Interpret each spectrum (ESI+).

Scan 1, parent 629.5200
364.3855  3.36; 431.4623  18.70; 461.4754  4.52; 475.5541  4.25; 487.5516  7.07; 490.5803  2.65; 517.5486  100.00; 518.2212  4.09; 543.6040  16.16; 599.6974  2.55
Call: Likely inorganic or metal-containing ion. Confidence 0.80. RT 35.6 min.

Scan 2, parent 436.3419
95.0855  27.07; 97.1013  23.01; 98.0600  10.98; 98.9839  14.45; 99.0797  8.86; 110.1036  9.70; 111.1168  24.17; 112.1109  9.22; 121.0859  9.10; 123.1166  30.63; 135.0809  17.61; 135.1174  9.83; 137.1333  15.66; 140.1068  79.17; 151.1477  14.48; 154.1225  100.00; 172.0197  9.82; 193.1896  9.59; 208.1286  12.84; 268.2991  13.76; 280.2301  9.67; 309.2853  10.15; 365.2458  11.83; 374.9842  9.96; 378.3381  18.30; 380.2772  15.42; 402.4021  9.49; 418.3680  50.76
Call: Tentative composition C26H46NO4+. Confidence 0.81. RT 35.6 min.
Annotated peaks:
380.2772 C22H38NO4+ (C4H8 lost)
378.3381 C24H44NO2+ (C2H2O2 lost)
268.2991 C18H38N+
154.1225 C9H16NO+
151.1477 C11H19+
140.1068 C8H14NO+
137.1333 C10H17+
135.1174 C10H15+
135.0809 C9H11O+
123.1166 C9H15+
121.0859 C5H13O3+
111.1168 C8H15+
99.0797 C6H11O+
98.0600 C5H8NO+
97.1013 C7H13+
95.0855 C7H11+

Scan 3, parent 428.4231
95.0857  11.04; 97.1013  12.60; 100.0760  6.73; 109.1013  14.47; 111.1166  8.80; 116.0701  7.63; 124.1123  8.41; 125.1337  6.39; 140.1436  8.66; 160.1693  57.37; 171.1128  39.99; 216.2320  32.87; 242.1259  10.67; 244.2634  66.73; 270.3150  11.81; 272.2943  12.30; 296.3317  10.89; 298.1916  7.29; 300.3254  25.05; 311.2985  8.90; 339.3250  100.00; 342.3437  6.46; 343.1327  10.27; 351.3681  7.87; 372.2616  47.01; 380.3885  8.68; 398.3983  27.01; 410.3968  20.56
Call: Small ions: 160.1693 C9H22NO+, 140.1436 C9H18N+, 124.1123 C8H14N+, 116.0701 C5H10NO2+, 111.1166 C8H15+, 109.1013 C8H13+, 100.0760 C5H10NO+, 97.1013 C7H13+, 95.0857 C7H11+. RT 35.6 min.

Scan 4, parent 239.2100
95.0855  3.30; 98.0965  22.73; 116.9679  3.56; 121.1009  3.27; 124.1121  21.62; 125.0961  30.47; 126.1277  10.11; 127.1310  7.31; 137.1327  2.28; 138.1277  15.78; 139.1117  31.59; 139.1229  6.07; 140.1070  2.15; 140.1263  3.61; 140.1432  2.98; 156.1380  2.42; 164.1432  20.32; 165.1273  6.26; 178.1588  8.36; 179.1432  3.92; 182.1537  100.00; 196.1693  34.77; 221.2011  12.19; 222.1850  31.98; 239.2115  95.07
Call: Ion C14H27N2O+, likely [M+H]+ of C14H26N2O; structure open. Confidence 0.71. RT 35.7 min.
Annotated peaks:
239.2115 C14H27N2O+ precursor
222.1850 C14H24NO+ (NH3 lost)
221.2011 C14H25N2+ (H2O lost)
196.1693 C12H22NO+ (C2H5N lost)
182.1537 C11H20NO+ (C3H7N lost)
178.1588 C12H20N+ (C2H7NO lost)
165.1273 C11H17O+ (C3H10N2 lost)
164.1432 C11H18N+ (C3H9NO lost)
139.1229 C8H15N2+
139.1117 C9H15O+
138.1277 C9H16N+
126.1277 C8H16N+
125.0961 C8H13O+
124.1121 C8H14N+
98.0965 C6H12N+

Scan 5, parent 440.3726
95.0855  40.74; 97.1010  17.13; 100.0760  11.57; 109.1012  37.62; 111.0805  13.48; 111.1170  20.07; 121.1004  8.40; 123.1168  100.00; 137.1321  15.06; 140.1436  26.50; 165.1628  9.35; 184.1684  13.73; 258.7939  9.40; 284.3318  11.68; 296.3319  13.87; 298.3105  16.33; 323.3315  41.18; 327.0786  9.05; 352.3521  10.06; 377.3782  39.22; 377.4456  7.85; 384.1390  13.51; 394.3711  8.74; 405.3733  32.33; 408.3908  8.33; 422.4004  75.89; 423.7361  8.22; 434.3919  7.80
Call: Tentative composition C26H50NO4+. Confidence 0.77. RT 35.7 min.
Annotated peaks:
323.3315 C22H43O+
298.3105 C19H40NO+
296.3319 C20H42N+
284.3318 C19H42N+
165.1628 C12H21+
140.1436 C9H18N+
137.1321 C10H17+
123.1168 C9H15+
121.1004 C9H13+
111.1170 C8H15+
111.0805 C7H11O+
109.1012 C8H13+
100.0760 C5H10NO+
97.1010 C7H13+
95.0855 C7H11+

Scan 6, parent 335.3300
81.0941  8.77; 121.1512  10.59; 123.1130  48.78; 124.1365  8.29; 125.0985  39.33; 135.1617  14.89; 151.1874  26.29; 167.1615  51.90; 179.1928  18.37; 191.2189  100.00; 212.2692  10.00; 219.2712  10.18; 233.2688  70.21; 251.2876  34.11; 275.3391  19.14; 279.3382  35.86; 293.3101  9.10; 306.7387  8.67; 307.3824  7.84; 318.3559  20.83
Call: Composition C23H43O+; not identified further. A better scan would help confirm this. Some main peaks are unassigned, so the spectrum may be mixed. RT 35.8 min.

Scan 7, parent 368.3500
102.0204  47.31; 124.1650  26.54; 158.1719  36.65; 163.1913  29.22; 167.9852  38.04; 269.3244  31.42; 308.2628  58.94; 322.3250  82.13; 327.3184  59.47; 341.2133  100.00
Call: Tentative composition C23H46NO2+. A better scan would help confirm this. Some main peaks are unassigned, so the spectrum may be mixed. RT 35.9 min.

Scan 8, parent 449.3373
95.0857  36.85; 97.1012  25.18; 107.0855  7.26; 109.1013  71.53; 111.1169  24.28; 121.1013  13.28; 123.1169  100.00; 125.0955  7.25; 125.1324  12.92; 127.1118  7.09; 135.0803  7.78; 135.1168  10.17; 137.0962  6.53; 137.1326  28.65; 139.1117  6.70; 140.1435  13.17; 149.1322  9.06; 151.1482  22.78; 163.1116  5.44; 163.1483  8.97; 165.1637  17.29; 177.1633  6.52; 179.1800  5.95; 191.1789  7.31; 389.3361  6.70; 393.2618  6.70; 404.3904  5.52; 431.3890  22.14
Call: Small ions: 165.1637 C12H21+, 163.1483 C12H19+, 151.1482 C11H19+, 149.1322 C11H17+, 140.1435 C9H18N+, 137.1326 C10H17+, 135.1168 C10H15+, 125.1324 C9H17+, 123.1169 C9H15+, 121.1013 C9H13+, 111.1169 C8H15+, 109.1013 C8H13+, 107.0855 C8H11+, 97.1012 C7H13+, 95.0857 C7H11+. Ranked ion formulas (unconfirmed): C26H45N2O4+ (95% of fragment height). RT 36.0 min.

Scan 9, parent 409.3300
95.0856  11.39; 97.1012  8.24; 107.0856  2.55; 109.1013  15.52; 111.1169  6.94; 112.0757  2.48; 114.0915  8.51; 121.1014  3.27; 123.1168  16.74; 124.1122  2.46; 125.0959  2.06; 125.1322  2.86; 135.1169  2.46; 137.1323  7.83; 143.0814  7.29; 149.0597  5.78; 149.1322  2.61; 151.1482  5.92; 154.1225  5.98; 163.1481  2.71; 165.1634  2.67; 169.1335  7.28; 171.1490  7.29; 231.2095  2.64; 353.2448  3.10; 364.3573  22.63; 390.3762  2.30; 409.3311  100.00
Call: Tentative composition C25H45O4+. Confidence 0.77. RT 36.0 min.
Annotated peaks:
409.3311 C25H45O4+ precursor
231.2095 C17H27+
165.1634 C12H21+
163.1481 C12H19+
151.1482 C11H19+
149.1322 C11H17+
149.0597 C9H9O2+
137.1323 C10H17+
135.1169 C10H15+
125.1322 C9H17+
125.0959 C8H13O+
123.1168 C9H15+
121.1014 C9H13+
111.1169 C8H15+
109.1013 C8H13+
107.0856 C8H11+
97.1012 C7H13+
95.0856 C7H11+

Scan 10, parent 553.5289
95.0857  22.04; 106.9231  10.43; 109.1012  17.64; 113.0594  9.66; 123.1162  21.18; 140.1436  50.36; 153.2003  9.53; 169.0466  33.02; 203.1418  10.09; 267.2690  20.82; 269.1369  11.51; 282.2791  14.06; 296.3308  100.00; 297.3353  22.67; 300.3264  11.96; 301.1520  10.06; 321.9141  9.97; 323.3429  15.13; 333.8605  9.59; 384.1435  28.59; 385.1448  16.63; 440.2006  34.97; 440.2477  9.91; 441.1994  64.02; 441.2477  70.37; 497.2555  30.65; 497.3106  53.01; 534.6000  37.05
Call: Small ions: 140.1436 C9H18N+, 123.1162 C9H15+, 109.1012 C8H13+, 95.0857 C7H11+. RT 36.0 min.

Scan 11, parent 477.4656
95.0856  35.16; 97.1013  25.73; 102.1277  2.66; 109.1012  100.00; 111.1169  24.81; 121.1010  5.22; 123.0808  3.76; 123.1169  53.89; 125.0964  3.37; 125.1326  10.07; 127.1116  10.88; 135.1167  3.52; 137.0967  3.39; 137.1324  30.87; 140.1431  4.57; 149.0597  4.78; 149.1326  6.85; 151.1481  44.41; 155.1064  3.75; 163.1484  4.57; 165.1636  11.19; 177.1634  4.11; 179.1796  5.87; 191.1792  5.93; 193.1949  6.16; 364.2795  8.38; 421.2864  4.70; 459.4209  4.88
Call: Tentative composition C32H61O2+. Confidence 0.59. RT 36.1 min.
Annotated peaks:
193.1949 C14H25+
191.1792 C14H23+
179.1796 C13H23+
177.1634 C13H21+
165.1636 C12H21+
163.1484 C12H19+
151.1481 C11H19+
149.1326 C11H17+
137.1324 C10H17+
127.1116 C8H15O+
125.1326 C9H17+
123.1169 C9H15+
121.1010 C9H13+
111.1169 C8H15+
109.1012 C8H13+
97.1013 C7H13+
95.0856 C7H11+

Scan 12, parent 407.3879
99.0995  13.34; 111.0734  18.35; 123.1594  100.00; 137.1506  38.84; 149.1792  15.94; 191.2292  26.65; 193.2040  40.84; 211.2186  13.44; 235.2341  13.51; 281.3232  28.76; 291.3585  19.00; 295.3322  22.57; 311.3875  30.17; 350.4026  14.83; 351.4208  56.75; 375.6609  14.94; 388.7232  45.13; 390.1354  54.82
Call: Composition C27H51O2+; not identified further. A better scan would help confirm this. RT 36.2 min.

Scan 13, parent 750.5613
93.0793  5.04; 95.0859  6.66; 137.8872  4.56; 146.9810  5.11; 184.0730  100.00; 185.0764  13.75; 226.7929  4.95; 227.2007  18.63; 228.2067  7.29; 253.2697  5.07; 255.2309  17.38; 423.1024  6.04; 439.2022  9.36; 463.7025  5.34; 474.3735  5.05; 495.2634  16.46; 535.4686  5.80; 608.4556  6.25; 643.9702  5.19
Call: Tentative composition C40H81NO9P+. Confidence 0.84. RT 36.3 min.
Annotated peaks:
474.3735 C26H53NO4P+
255.2309 C16H31O2+
227.2007 C14H27O2+
184.0730 C5H15NO4P+
95.0859 C7H11+

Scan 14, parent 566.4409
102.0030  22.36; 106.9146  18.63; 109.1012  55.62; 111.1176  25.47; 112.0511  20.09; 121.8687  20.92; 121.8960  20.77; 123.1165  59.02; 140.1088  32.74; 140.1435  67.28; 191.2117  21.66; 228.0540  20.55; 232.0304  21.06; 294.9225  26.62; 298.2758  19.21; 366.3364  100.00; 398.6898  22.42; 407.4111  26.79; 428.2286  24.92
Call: Tentative composition C33H60NO6+. A better scan would help confirm this. Confidence 0.75. RT 36.3 min.
Annotated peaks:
366.3364 C23H44NO2+
298.2758 C18H36NO2+
140.1435 C9H18N+
123.1165 C9H15+
111.1176 C8H15+
109.1012 C8H13+

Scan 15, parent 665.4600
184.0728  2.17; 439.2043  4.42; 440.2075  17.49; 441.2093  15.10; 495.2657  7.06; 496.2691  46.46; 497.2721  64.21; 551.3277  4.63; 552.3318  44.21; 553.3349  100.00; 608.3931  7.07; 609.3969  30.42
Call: Tentative composition C42H64O4P+. What was isolated is the M+2 isotope of that ion. RT 36.4 min.

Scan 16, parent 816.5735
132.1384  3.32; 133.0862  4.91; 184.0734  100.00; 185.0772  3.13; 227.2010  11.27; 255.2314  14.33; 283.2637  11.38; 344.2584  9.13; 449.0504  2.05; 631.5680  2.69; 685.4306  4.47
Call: Tentatively the lipid PS 38:2 (C44H82NO10P, [M+H]+). Confidence 0.65. RT 36.5 min.
Annotated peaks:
344.2584 C22H34NO2+
283.2637 C18H35O2+
255.2314 C16H31O2+
227.2010 C14H27O2+
184.0734 C5H15NO4P+

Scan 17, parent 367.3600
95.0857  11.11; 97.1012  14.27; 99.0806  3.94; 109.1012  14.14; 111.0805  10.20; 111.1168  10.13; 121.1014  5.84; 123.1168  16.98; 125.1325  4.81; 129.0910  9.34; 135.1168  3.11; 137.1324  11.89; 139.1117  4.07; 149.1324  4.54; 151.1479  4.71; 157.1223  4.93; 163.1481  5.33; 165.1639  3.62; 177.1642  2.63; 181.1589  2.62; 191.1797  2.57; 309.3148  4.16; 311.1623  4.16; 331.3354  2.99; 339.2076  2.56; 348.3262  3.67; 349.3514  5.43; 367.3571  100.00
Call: Precursor loses H2O to 349.3514. Small ions: 165.1639 C12H21+, 163.1481 C12H19+, 151.1479 C11H19+, 149.1324 C11H17+, 137.1324 C10H17+, 135.1168 C10H15+, 125.1325 C9H17+, 123.1168 C9H15+, 121.1014 C9H13+, 111.1168 C8H15+, 109.1012 C8H13+, 97.1012 C7H13+, 95.0857 C7H11+. RT 36.5 min.

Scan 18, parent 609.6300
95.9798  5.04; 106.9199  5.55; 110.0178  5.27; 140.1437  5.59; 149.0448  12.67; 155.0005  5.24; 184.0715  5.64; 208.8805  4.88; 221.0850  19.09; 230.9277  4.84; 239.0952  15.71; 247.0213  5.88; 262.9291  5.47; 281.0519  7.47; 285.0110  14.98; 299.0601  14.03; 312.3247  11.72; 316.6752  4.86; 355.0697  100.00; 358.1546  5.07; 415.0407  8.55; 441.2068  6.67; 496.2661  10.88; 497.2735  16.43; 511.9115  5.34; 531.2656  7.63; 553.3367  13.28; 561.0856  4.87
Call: Likely siloxane background ion. A better scan would help confirm this. Confidence 0.93. RT 36.6 min.

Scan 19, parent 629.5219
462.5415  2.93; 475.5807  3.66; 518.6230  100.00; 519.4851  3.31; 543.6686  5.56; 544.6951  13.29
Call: Likely inorganic or metal-containing ion. A better scan would help confirm this. Confidence 0.78. RT 36.6 min.

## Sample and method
Organism: Homo sapiens
MS platform: LTQ Orbitrap Velos
Preparation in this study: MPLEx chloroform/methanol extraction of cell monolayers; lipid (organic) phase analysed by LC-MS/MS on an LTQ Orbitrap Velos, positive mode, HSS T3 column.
Treatment: icMERS-CoV infection
Material: primary human airway epithelial cells
Time: 24 h
Method: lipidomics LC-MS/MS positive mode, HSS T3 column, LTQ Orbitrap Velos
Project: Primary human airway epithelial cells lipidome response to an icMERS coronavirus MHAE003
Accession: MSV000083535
